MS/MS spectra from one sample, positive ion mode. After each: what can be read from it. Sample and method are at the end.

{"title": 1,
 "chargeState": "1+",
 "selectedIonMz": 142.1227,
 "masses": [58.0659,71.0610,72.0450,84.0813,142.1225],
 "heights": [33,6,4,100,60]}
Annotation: Fragments: 84.0813 C5H10N+, 72.0450 C3H6NO+, 58.0659 C3H8N+. C8H16NO+; most likely C8H15NO as [M+H]+. No structure assigned. Observed at 8.3 min.

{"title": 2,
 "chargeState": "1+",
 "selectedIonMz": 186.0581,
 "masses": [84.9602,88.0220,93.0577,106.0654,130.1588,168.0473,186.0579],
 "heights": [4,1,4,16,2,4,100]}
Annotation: Main product ions: 168.0473 C8H10NOS+, 106.0654 C7H8N+, 88.0220 C3H6NS+. Best ion formula, uncertain: C8H12NO2S+. Observed at 8.3 min.

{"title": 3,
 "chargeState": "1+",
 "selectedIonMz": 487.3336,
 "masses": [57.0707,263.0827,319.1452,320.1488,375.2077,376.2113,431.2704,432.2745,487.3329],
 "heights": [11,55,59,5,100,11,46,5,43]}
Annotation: C30H48O3P+; most likely C30H47O3P as [M+H]+. No structure assigned. Observed at 8.3 min.

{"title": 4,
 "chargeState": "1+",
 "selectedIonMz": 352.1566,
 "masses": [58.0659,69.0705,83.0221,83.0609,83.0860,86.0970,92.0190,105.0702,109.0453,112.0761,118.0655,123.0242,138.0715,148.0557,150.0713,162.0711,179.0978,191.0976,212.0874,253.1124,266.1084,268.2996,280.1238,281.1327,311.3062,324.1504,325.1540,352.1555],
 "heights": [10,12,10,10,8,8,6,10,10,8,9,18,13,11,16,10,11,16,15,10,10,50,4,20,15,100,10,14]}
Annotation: Small ions: 105.0702 C8H9+, 83.0609 C4H7N2+, 69.0705 C5H9+. Observed at 8.3 min.

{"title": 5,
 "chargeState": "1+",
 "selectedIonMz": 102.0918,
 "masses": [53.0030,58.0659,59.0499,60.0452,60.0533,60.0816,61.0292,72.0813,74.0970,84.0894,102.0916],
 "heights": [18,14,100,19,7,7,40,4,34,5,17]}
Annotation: Assigned ions: 74.0970 C4H12N+, 59.0499 C3H7O+. Best ion formula, uncertain: C5H12NO+. Observed at 8.3 min.

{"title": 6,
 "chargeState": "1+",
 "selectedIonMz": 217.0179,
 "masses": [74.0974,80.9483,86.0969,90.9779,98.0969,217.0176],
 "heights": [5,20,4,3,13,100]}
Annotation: Likely inorganic or metal-containing ion. A better scan would help confirm this. Observed at 8.2 min.

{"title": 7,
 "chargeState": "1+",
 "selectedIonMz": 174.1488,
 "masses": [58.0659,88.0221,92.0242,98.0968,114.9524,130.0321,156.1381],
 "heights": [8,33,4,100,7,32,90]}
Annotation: Fragment formulas: 156.1381 C9H18NO+, 98.0968 C6H12N+. Ion formula C9H20NO2+; adduct and structure open. Observed at 8.2 min.
Structure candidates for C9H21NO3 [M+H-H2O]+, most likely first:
- Triisopropanolamine, CC(O)CN(CC(C)O)CC(C)O 0.30
- none of these 0.70

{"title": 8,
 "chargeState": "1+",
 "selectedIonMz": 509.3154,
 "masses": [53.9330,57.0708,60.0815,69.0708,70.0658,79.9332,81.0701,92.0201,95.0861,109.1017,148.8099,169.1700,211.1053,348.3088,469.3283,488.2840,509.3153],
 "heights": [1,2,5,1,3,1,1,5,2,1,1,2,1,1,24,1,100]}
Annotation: Small ions: 169.1700 C10H21N2+, 95.0861 C7H11+, 70.0658 C4H8N+. Observed at 8.2 min.

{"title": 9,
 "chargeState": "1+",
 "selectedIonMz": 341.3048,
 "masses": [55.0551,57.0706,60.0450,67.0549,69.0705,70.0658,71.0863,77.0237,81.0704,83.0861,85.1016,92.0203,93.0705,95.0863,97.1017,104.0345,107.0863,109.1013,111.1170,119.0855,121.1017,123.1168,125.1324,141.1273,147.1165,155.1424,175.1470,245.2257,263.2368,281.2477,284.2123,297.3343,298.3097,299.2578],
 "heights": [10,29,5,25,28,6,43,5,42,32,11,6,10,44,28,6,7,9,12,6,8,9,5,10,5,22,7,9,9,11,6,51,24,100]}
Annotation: Fragment formulas: 95.0863 C7H11+, 81.0704 C6H9+, 71.0863 C5H11+. C21H41O3+; most likely C21H40O3 as [M+H]+. No structure assigned. Observed at 8.3 min.

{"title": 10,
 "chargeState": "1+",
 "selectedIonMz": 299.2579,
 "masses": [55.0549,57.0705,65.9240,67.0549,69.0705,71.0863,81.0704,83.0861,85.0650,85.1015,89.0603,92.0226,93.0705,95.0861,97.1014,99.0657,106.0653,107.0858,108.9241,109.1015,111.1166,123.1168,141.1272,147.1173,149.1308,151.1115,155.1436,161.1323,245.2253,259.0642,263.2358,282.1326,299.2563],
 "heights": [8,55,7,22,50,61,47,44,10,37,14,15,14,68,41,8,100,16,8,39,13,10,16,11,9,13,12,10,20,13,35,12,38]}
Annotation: Peaks explained: 95.0861 C7H11+, 71.0863 C5H11+, 57.0705 C4H9+. Ion formula C18H35O3+; adduct and structure open. Observed at 8.3 min.
Structure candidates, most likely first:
- FA 18:1+1O, CCCCCCCCC1OC1CCCCCCCC(=O)O as [M+H]+ 0.25
- 9,10-Dihydroxystearic acid, CCCCCCCCC(O)C(O)CCCCCCCC(=O)O as [M+H-H2O]+ 0.05
- none of these 0.70

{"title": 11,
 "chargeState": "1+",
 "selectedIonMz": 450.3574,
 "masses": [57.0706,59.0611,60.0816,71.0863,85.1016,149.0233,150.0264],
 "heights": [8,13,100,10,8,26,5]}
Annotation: Best ion formula, uncertain: C27H48NO4+. Another ion of the same compound would help confirm this. Observed at 8.2 min.

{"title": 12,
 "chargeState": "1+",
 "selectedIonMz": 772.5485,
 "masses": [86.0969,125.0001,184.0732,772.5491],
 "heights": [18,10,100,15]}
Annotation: Main product ions: 184.0732 C5H15NO4P+, 125.0001 C2H6O4P+, 86.0969 C5H12N+. Probably PC 34:3;O, C42H78NO9P, as [M+H]+. Observed at 8.3 min.

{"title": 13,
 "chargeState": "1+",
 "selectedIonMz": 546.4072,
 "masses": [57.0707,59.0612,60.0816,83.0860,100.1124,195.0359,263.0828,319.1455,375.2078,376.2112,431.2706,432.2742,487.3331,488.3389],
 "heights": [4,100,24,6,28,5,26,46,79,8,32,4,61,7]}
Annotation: Small ions: 100.1124 C6H14N+, 83.0860 C6H11+. Observed at 8.3 min.

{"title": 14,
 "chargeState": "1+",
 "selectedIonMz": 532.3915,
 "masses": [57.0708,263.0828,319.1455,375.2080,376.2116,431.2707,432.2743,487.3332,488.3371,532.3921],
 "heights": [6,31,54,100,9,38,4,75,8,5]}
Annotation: Ion formula C32H55NO3P+; adduct and structure open. Observed at 8.3 min.

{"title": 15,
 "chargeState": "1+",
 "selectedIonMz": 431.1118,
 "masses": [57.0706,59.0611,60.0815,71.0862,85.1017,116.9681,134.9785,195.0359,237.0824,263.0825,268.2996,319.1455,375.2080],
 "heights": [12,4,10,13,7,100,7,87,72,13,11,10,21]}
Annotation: Small ions: 71.0862 C5H11+, 60.0815 C3H10N+, 57.0706 C4H9+. Observed at 8.3 min.

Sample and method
Organism: Homo sapiens
Acquired on: Q-Exactive MS
Study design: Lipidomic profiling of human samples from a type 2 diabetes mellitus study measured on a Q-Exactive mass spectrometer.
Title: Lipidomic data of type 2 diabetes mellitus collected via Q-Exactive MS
